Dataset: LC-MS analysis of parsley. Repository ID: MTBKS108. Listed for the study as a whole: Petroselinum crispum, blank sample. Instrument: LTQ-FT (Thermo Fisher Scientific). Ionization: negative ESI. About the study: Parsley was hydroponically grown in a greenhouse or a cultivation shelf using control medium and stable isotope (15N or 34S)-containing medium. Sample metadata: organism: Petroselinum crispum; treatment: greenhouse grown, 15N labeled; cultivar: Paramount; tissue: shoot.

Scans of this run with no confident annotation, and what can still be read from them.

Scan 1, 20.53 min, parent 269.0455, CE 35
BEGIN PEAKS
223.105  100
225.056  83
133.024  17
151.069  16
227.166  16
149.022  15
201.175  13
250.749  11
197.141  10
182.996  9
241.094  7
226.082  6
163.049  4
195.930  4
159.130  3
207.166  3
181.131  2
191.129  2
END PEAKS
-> Tentative composition C15H9O5-. Much of the strong signal is not assigned to this ion. The spectrum may be mixed.

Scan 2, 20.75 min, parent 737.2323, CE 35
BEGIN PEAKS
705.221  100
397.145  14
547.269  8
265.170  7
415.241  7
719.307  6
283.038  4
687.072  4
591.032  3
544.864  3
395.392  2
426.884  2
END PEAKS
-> Ranked ion formulas (unconfirmed): C34H42ClN2O14- 0.18.

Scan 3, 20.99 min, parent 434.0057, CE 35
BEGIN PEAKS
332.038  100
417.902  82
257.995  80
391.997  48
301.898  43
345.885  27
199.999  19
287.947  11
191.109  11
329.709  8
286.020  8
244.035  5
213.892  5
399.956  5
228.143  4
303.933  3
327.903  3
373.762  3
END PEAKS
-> Precursor loses C2H2O to 391.997, C6H10O4 to 287.947.
